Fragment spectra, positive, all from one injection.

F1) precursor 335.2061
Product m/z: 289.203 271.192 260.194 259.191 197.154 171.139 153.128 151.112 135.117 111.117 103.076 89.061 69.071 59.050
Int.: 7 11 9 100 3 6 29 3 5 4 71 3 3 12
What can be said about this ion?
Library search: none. Formula: undetermined. Small ions: 171.139 C10H19O2+, 153.128 C10H17O+, 103.076 C5H11O2+. Elutes at 6.7 min.

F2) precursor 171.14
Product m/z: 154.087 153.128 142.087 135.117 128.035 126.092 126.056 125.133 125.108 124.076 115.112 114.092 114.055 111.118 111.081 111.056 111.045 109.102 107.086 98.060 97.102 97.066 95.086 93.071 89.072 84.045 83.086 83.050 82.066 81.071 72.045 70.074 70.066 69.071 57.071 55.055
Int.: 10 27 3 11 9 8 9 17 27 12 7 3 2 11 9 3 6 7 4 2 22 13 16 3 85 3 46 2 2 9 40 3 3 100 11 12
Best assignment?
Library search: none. Formula: undetermined. Small ions: 153.128 C10H17O+, 125.133 C9H17+, 115.112 C7H15O+, 111.118 C8H15+, 111.081 C7H11O+, 109.102 C8H13+, 97.102 C7H13+, 97.066 C6H9O+, 95.086 C7H11+, 83.086 C6H11+, 81.071 C6H9+. Elutes at 6.7 min.

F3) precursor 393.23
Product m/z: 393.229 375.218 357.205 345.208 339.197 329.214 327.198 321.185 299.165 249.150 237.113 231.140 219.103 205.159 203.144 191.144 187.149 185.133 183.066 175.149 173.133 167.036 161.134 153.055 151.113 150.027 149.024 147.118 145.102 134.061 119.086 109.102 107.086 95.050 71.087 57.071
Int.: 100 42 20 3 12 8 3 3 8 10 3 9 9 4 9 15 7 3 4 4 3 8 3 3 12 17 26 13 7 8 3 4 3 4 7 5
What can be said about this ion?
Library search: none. Formula: undetermined. Small ions: 173.133 C13H17+, 161.134 C12H17+, 151.113 C10H15O+, 147.118 C11H15+, 145.102 C11H13+, 119.086 C9H11+, 109.102 C8H13+, 107.086 C8H11+, 95.050 C6H7O+. Elutes at 6.7 min.

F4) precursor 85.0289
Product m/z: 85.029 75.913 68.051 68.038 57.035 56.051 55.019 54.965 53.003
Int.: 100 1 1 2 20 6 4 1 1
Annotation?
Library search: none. Formula: undetermined. Elutes at 6.8 min.

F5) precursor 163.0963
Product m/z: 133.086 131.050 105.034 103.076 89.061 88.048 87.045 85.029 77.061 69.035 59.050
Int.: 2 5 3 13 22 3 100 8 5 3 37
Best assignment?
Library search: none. Formula: undetermined. Small ions: 103.076 C5H11O2+, 89.061 C4H9O2+, 87.045 C4H7O2+. Elutes at 6.8 min.

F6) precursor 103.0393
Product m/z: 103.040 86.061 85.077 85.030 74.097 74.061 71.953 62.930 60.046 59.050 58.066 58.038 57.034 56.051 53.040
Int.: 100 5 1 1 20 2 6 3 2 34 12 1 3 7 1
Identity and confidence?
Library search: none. Formula: undetermined. Elutes at 6.8 min.

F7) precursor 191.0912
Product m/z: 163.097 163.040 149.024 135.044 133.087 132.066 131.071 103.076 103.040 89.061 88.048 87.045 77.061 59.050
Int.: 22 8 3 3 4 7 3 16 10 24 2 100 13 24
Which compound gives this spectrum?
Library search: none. Formula: undetermined. Small ions: 132.066 C5H10NO3+, 103.076 C5H11O2+, 103.040 C4H7O3+, 89.061 C4H9O2+, 87.045 C4H7O2+, 77.061 C3H9O2+. Elutes at 6.8 min.

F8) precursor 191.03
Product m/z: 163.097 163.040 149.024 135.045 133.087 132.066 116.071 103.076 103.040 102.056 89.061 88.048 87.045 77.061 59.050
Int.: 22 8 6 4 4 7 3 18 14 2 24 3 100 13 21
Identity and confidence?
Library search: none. Formula: undetermined. Elutes at 6.8 min.

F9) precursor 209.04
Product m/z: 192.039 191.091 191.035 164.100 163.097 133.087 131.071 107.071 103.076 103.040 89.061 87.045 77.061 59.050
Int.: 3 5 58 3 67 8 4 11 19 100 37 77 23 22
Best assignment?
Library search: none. Formula: undetermined. Elutes at 6.8 min.

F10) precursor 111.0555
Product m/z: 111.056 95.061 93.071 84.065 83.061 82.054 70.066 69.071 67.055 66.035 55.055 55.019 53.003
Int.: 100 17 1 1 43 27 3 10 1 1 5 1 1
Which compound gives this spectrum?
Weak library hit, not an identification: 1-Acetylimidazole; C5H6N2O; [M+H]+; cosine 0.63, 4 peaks. Formula: undetermined. Small ions: 95.061 C5H7N2+, 83.061 C4H7N2+. Elutes at 6.8 min.

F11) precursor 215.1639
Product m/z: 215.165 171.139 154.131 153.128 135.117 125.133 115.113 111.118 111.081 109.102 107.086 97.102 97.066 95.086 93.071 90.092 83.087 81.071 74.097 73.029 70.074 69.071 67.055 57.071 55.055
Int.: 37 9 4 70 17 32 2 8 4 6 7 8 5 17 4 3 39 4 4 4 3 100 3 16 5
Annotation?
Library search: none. Formula: undetermined. Small ions: 171.139 C10H19O2+, 153.128 C10H17O+, 125.133 C9H17+, 111.118 C8H15+, 109.102 C8H13+, 97.102 C7H13+, 97.066 C6H9O+, 95.086 C7H11+, 83.087 C6H11+. Elutes at 6.8 min.

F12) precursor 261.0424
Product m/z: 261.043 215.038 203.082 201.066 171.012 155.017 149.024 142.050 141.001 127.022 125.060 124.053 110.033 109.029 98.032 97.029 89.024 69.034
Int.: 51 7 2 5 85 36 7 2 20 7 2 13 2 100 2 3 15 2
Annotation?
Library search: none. Formula: undetermined. Small ions: 109.029 C6H5O2+, 89.024 C3H5O3+. Elutes at 6.8 min.

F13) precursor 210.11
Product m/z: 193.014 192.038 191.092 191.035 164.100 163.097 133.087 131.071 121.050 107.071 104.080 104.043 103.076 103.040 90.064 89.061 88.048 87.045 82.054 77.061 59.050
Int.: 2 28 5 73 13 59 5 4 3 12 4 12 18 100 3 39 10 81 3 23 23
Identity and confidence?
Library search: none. Formula: undetermined. Small ions: 133.087 C6H13O3+, 107.071 C4H11O3+, 103.076 C5H11O2+, 103.040 C4H7O3+, 89.061 C4H9O2+, 87.045 C4H7O2+, 77.061 C3H9O2+. Elutes at 6.9 min.

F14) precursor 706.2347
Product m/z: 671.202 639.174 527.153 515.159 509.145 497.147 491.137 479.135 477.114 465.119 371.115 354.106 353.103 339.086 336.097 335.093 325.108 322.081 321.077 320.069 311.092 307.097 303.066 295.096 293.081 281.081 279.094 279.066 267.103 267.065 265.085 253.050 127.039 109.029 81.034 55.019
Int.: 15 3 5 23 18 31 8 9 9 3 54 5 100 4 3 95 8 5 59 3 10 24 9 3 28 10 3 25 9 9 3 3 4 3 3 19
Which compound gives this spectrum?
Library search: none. Formula: undetermined. Elutes at 6.9 min.

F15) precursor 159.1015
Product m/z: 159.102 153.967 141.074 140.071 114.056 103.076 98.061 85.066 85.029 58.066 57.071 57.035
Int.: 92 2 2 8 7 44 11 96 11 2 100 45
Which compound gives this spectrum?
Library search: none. Formula: undetermined. Small ions: 114.056 C5H8NO2+, 103.076 C5H11O2+, 98.061 C5H8NO+, 85.066 C5H9O+, 85.029 C4H5O2+. Elutes at 6.9 min.

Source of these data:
Organism or sample type: Sphingomonas_sp
MS platform: Q Exactive
Preparation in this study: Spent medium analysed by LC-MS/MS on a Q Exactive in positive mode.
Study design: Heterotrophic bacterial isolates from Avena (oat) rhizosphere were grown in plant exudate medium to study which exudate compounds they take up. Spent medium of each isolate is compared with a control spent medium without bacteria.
Material: spent medium
Treatment: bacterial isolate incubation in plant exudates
Strain: URHD0057
Method: Q Exactive, positive mode, LC-MS/MS
Title: Avena isolates exudates uptake
